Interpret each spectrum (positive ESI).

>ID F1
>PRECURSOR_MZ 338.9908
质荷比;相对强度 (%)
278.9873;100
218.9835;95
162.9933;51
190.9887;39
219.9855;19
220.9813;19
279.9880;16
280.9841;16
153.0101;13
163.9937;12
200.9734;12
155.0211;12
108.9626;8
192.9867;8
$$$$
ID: Likely inorganic or metal-containing ion. It comes off at 0.5 min.

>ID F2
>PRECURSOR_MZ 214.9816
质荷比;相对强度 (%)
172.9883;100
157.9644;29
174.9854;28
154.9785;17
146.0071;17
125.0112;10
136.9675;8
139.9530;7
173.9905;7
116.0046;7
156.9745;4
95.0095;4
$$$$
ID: Likely inorganic or metal-containing ion. It comes off at 0.6 min.

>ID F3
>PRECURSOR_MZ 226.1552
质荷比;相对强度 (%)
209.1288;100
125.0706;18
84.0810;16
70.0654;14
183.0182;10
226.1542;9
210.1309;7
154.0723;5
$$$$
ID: Likely formula C11H19N3O2 ([M+H]+, ion C11H20N3O2+). It comes off at 0.7 min.
Ranked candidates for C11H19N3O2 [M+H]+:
  0.30 NCCCCC1NC(=O)C2CCCN2C1=O
  0.70 something else

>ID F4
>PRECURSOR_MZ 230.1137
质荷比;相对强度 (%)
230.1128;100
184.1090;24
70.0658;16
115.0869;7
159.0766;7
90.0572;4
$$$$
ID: Tentative composition C9H16N3O4+. It comes off at 0.8 min.
Ranked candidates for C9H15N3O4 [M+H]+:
  0.20 C=C(NC(=O)C(C)N)C(=O)NC(C)C(=O)O (in silico)
  0.80 something else

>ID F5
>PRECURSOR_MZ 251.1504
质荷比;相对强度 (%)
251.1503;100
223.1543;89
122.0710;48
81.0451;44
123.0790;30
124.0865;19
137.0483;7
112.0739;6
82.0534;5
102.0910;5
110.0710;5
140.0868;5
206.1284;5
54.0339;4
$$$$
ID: Likely formula C12H18N4O2 ([M+H]+, ion C12H19N4O2+). It comes off at 1.2 min.
Ranked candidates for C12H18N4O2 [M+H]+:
  0.19 CC(=CCCO)N(C=O)Cc1cnc(C)nc1N
  0.09 CCC(=O)C(C)N(C=O)Cc1cnc(C)nc1N (in silico)
  0.72 something else

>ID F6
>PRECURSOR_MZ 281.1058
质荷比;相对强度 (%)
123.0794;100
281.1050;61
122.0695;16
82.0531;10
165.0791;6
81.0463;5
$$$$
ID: Tentatively Cc1ncc(Cn2c(C)c(CCO)sc2=O)c(N)n1 (C12H16N4O2S, [M+H]+). It comes off at 1.3 min.
Ranked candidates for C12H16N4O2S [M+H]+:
  0.66 Cc1ncc(Cn2c(C)c(CCO)sc2=O)c(N)n1
  0.34 something else

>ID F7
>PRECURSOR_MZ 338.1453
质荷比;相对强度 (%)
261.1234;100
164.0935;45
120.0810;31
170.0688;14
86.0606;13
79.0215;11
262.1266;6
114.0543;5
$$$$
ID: By mass alone: 120.0810 C8H10N+, 86.0606 C4H8NO+. Possible markers: 120.0810 (phenylalanine immonium). It comes off at 3.9 min.

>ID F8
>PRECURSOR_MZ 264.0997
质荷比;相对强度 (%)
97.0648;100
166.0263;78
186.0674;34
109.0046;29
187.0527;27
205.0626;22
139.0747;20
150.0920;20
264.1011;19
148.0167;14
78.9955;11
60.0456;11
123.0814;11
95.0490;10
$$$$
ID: Precursor loses C2H8NO4P to 123.0814. By mass alone: 150.0920 C9H12NO+, 123.0814 C8H11O+. It comes off at 3.9 min.

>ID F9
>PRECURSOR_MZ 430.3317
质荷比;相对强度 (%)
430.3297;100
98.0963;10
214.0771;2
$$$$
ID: Ion formula C27H44NO3+; adduct and structure open. It comes off at 4.6 min.

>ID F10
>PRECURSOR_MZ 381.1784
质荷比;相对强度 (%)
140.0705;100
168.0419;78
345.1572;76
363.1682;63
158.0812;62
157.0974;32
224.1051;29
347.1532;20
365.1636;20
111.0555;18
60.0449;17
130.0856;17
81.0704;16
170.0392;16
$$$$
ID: Ranked ion formulas (unconfirmed): C20H26N2NaO4+, score 0.12. Precursor loses H2O to 363.1682, 2 H2O to 345.1572. By mass alone: 111.0555 C5H7N2O+, 81.0704 C6H9+, 60.0449 C2H6NO+. It comes off at 4.7 min.

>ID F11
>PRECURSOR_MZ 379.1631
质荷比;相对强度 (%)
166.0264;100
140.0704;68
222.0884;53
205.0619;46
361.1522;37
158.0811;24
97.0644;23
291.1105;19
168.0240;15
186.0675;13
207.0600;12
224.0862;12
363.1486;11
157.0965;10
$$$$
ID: Precursor loses H2O to 361.1522. It comes off at 4.9 min.

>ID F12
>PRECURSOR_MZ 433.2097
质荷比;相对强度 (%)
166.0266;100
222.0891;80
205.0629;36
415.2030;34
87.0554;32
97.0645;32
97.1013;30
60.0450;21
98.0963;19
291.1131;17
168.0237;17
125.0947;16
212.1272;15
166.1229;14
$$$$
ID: By mass alone: 166.1229 C10H16NO+, 98.0963 C6H12N+, 97.1013 C7H13+, 87.0554 C3H7N2O+, 60.0450 C2H6NO+. It comes off at 5.2 min.

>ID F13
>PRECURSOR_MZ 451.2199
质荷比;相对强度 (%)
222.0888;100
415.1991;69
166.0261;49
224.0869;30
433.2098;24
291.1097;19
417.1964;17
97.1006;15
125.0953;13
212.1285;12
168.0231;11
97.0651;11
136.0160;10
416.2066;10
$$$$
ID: Precursor loses H2O to 433.2098, 2 H2O to 415.1991. By mass alone: 97.1006 C7H13+, 97.0651 C6H9O+. It comes off at 5.2 min.

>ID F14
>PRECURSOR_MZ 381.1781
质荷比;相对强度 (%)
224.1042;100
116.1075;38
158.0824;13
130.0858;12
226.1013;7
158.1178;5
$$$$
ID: By mass alone: 158.1178 C8H16NO2+, 116.1075 C6H14NO+. It comes off at 5.3 min.

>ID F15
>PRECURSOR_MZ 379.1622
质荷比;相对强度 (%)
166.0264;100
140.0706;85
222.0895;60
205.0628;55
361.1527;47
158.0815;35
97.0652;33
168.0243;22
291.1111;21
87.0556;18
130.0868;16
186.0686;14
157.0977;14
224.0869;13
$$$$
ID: Ranked ion formulas (unconfirmed): C17H23N4O6+, score 0.19. Precursor loses H2O to 361.1527. By mass alone: 158.0815 C7H12NO3+, 130.0868 C6H12NO2+, 97.0652 C6H9O+, 87.0556 C3H7N2O+. It comes off at 5.5 min.

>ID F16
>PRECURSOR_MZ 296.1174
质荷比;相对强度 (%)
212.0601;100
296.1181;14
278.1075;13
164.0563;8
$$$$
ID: Tentative composition C12H18N5O2S+. It comes off at 5.6 min.

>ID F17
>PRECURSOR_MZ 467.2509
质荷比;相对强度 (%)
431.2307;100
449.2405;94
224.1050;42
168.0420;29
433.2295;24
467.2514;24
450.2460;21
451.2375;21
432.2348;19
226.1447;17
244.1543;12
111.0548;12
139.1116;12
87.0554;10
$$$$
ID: Ranked ion formulas (unconfirmed): C22H35N4O7+, score 0.09. Precursor loses H2O to 449.2405, 2 H2O to 431.2307. By mass alone: 111.0548 C5H7N2O+, 87.0554 C3H7N2O+. It comes off at 5.7 min.

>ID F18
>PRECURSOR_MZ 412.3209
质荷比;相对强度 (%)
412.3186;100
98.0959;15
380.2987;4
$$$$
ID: Ion formula C27H42NO2+; adduct and structure open. It comes off at 5.8 min.

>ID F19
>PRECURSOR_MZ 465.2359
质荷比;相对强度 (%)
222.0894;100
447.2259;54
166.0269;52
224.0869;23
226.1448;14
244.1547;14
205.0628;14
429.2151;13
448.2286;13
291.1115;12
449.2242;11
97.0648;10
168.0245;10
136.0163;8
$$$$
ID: Precursor loses H2O to 447.2259, 2 H2O to 429.2151. It comes off at 5.9 min.

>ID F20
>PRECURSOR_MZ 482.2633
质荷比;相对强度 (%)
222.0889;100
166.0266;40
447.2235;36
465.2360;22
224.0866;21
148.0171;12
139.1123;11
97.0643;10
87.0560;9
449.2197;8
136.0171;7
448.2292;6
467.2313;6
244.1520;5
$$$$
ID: Precursor loses NH3 to 465.2360. By mass alone: 139.1123 C9H15O+, 87.0560 C3H7N2O+. It comes off at 5.9 min.

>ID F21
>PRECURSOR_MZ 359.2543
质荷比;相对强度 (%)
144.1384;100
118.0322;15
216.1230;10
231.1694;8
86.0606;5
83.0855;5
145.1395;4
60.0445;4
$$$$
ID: Ranked ion formulas (unconfirmed): C18H35N2O5+, score 0.56. Top candidate: [M+H]+ of C18H34N2O5. It comes off at 5.9 min.

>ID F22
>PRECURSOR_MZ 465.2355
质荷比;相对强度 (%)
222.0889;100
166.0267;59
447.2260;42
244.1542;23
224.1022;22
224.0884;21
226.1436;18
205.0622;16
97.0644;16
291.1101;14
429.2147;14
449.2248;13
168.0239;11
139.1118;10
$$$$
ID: Ranked ion formulas (unconfirmed): C22H33N4O7+, score 0.09. Precursor loses H2O to 447.2260, 2 H2O to 429.2147. It comes off at 6.2 min.

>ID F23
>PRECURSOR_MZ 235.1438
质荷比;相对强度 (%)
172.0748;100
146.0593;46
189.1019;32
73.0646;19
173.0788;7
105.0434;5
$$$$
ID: Likely formula C13H18N2O2 ([M+H]+, ion C13H19N2O2+). It comes off at 6.2 min.

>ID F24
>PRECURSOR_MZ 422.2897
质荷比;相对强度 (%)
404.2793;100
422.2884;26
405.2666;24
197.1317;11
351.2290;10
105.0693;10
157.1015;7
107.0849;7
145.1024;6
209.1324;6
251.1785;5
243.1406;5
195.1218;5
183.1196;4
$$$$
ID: Tentative composition C24H40NO5+. It comes off at 6.2 min.
Ranked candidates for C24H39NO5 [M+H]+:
  0.05 COCCNC(C)C1CCC2(O)C3=CC(=O)C4CC(O)C(O)CC4(C)C3CCC12C
  0.05 CN(CCO)CC(O)C1CCC2C3=CC(=O)C4CC(O)C(O)CC4(C)C3CCC21C
  0.90 something else

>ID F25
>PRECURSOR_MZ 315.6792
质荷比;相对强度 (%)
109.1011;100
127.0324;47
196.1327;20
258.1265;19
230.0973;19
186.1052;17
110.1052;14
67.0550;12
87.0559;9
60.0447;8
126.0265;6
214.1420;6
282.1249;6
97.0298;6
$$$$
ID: By mass alone: 109.1011 C8H13+, 87.0559 C3H7N2O+, 67.0550 C5H7+, 60.0447 C2H6NO+. It comes off at 6.3 min.

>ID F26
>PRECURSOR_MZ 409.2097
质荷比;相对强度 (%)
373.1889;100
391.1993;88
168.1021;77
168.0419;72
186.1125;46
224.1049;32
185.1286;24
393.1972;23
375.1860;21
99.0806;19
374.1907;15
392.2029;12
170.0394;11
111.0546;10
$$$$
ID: Ranked ion formulas (unconfirmed): C22H30N2NaO4+, score 0.11. Precursor loses H2O to 391.1993, 2 H2O to 373.1889. By mass alone: 111.0546 C5H7N2O+. It comes off at 6.4 min.

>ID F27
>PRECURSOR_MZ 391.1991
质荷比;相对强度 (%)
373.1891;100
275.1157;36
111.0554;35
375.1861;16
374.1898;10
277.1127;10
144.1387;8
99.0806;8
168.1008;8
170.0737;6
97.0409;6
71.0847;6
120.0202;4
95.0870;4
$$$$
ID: Precursor loses H2O to 373.1891. By mass alone: 144.1387 C8H18NO+, 111.0554 C5H7N2O+, 71.0847 C5H11+. It comes off at 6.4 min.

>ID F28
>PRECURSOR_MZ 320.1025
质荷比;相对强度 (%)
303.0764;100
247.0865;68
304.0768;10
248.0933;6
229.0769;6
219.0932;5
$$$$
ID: Likely formula C18H13N3O3 ([M+H]+, ion C18H14N3O3+). It comes off at 6.5 min.

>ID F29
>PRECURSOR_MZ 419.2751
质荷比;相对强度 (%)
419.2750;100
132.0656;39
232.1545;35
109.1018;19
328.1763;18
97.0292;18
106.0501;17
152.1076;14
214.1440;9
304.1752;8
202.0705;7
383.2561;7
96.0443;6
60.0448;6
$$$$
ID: Likely formula C20H38N2O7 ([M+H]+, ion C20H39N2O7+). It comes off at 6.5 min.

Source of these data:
Organism or sample type: Streptomyces sp. BRA-346
Acquired on: ESI-qQTOF Impact II
Study design: Streptomyces sp. BRA-346 was grown in four culture media (A1, TSB, TSBY, ISP2) to compare secondary metabolite production. Ethyl acetate extracts were analysed by UPLC-MS/MS, with medium-only controls and DMSO blanks. A1 was grown in two independent batches (C3 and C5).
This injection: extract: ethyl acetate crude extract; method: positive mode UPLC-MS/MS; medium: A1
Data set: Streptomyces sp. BRA-346 CultureMediaVariation
Accession: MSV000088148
